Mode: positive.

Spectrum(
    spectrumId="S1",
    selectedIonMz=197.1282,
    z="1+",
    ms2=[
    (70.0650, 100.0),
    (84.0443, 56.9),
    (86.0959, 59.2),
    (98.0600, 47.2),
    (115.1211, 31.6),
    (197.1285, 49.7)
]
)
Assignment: Likely formula C10H16N2O2 ([M+H]+, ion C10H17N2O2+). Observed at 1074 s. CE 50.
Annotated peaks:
- 70.0650 C4H8N+
- 84.0443 C4H6NO+
- 86.0959 C5H12N+
- 98.0600 C5H8NO+ (C5H9NO lost)
- 197.1285 C10H17N2O2+ precursor
Chance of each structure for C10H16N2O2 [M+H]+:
- 0.12 Fasoracetam, O=C1CCC(C(=O)N2CCCCC2)N1
- 0.88 not listed

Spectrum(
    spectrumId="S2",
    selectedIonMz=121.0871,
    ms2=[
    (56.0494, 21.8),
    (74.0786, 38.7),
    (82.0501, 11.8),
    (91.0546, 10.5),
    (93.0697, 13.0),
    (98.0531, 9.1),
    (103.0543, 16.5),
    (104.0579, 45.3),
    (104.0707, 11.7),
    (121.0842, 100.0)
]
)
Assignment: By mass alone: 93.0697 C7H9+, 56.0494 C3H6N+. The spectrum may be mixed. Observed at 1074 s. CE 50.

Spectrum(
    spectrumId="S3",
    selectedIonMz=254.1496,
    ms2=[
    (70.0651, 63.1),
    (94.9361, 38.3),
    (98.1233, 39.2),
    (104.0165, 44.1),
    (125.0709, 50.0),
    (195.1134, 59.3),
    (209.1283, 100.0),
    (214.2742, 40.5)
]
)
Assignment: Tentative composition C12H20N3O3+. Observed at 1074 s. CE 50.
Annotated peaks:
- 70.0651 C4H8N+
- 125.0709 C6H9N2O+
- 195.1134 C10H15N2O2+ (C2H5NO lost)
- 209.1283 C11H17N2O2+ (CH3NO lost)

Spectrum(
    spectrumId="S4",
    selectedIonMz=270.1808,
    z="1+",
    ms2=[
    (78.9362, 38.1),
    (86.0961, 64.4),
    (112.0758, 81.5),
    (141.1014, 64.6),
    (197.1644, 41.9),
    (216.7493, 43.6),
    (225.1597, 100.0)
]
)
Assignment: Tentative composition C13H24N3O3+. Observed at 1074 s. CE 50.
Annotated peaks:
- 86.0961 C5H12N+
- 112.0758 C6H10NO+
- 141.1014 C7H13N2O+
- 197.1644 C11H21N2O+ (C2H3NO2 lost)
- 225.1597 C12H21N2O2+ (CH3NO lost)

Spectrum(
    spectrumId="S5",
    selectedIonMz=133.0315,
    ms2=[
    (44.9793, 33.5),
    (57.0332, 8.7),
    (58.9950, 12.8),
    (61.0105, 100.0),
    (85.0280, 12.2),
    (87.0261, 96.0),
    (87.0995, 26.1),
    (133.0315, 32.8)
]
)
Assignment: Likely formula C5H8O2S ([M+H]+, ion C5H9O2S+). The spectrum may be mixed. Observed at 1075 s. CE 50.
Annotated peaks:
- 44.9793 CHS+ (C4H8O2 lost)
- 57.0332 C3H5O+ (C2H4OS lost)
- 58.9950 C2H3S+ (C3H6O2 lost)
- 61.0105 C2H5S+ (C3H4O2 lost)
- 85.0280 C4H5O2+ (CH4S lost)
- 87.0261 C4H7S+ (CH2O2 lost)
- 133.0315 C5H9O2S+ precursor
Chance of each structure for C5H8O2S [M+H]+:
- 0.19 3-methylsulfanyloxolan-2-one, CSC1CCOC1=O
- 0.81 not listed

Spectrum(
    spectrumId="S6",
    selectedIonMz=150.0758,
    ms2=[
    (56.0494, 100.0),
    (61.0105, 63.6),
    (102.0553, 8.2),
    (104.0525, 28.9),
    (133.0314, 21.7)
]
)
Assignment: Likely formula C5H11NO4 ([M+H]+, ion C5H12NO4+). Some main peaks are unassigned, so the spectrum may be mixed. The spectrum may be mixed. Observed at 1075 s. CE 50.

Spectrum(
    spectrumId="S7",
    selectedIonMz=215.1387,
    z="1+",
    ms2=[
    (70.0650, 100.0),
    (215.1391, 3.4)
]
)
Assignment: Likely H-Pro-Val-OH, CC(C)C(NC(=O)C1CCCN1)C(=O)O or a close isomer (C10H18N2O3, [M+H]+). Likely class: Carboxylic acids and derivatives. Observed at 1075 s. CE 50.
Annotated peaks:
- 70.0650 C4H8N+
- 215.1391 C10H19N2O3+ precursor
Chance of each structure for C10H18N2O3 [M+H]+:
- 0.77 H-Pro-Val-OH, CC(C)C(NC(=O)C1CCCN1)C(=O)O
- 0.23 not listed

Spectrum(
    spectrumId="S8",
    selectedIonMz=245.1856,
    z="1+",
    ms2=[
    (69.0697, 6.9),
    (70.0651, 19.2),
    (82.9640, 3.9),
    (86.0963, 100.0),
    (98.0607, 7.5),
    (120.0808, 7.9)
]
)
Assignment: [M+H]+ of C12H24N2O3; a weak lead is H-Leu-Ile-OH, CCC(C)C(NC(=O)C(N)CC(C)C)C(=O)O or something close to it. Likely class: Carboxylic acids and derivatives. Observed at 1075 s. CE 50.
Annotated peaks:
- 69.0697 C5H9+
- 70.0651 C4H8N+
- 86.0963 C5H12N+
- 98.0607 C5H8NO+
- 120.0808 C8H10N+

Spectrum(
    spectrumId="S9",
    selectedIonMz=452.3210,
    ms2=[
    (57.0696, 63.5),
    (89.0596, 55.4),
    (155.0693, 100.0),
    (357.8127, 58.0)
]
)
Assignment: [M+NH4]+ of C22H42O8; a weak lead is Bis[2-(2-butoxyethoxy)ethyl] hexandioate, CCCCOCCOCCOC(=O)CCCCC(=O)OCCOCCOCCCC or something close to it. Observed at 1074 s. CE 50.
Annotated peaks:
- 57.0696 C4H9+
- 89.0596 C4H9O2+
- 155.0693 C8H11O3+
Chance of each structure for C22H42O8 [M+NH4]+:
- 0.42 Bis[2-(2-butoxyethoxy)ethyl] hexandioate, CCCCOCCOCCOC(=O)CCCCC(=O)OCCOCCOCCCC
- 0.03 CCCCCCCCCCCC(=O)OCC(O)C1OCC(OCCO)C1OCCO
- 0.55 not listed

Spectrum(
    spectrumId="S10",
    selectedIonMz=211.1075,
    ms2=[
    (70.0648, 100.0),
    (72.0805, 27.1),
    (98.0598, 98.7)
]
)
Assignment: Likely formula C10H14N2O3 ([M+H]+, ion C10H15N2O3+). The spectrum may be mixed. Observed at 1075 s. CE 50.
Annotated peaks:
- 70.0648 C4H8N+
- 72.0805 C4H10N+
- 98.0598 C5H8NO+

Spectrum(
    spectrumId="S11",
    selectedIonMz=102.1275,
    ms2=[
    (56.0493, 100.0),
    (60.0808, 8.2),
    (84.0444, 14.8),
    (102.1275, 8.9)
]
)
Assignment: Ion formula C6H16N+; adduct and structure open. The spectrum may be mixed. Observed at 1076 s. CE 50.

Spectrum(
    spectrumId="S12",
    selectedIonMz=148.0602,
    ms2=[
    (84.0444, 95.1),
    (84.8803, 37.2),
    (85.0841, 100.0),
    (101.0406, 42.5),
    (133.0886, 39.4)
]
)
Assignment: Likely formula C5H9NO4 ([M+H]+, ion C5H10NO4+). Some main peaks are unassigned, so the spectrum may be mixed. The spectrum may be mixed. Observed at 1075 s. CE 50.

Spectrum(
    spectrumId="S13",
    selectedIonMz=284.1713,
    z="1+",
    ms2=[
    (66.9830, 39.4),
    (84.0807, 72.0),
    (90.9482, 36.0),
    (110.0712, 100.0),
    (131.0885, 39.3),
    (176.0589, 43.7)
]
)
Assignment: Tentative composition C12H22N5O3+. Observed at 1074 s. CE 50.
Annotated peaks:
- 84.0807 C5H10N+
- 110.0712 C5H8N3+
Chance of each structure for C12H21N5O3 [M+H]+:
- 0.46 Histidinyl-Lysine, NCCCCC(NC(=O)C(N)Cc1c[nH]cn1)C(=O)O
- 0.05 lysylhistidine, NCCCCC(N)C(=O)NC(Cc1cnc[nH]1)C(=O)O
- 0.49 not listed

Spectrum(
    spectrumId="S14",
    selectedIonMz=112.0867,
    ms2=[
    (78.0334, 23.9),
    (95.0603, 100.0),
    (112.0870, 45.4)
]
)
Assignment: Likely formula C5H9N3 ([M+H]+, ion C5H10N3+). This scan alone may not settle the call. Observed at 1074 s. CE 50.
Annotated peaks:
- 95.0603 C5H7N2+ (NH3 lost)
- 112.0870 C5H10N3+ precursor
Chance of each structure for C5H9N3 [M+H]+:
- 0.33 Histamine, NCCc1c[nH]cn1
- 0.04 Betazole, NCCc1ccn[nH]1
- 0.63 not listed

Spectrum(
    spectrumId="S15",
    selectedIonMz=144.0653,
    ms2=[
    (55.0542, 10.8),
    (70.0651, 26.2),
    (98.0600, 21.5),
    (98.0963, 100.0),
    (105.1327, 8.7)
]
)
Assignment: Likely formula C6H9NO3 ([M+H]+, ion C6H10NO3+). Some main peaks are unassigned, so the spectrum may be mixed. The spectrum may be mixed. Observed at 1075 s. CE 50.

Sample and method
Acquired on: Thermo Orbitrap Exploris 240
Run type: pooled QC
Sample: material: Bacterial cells
Data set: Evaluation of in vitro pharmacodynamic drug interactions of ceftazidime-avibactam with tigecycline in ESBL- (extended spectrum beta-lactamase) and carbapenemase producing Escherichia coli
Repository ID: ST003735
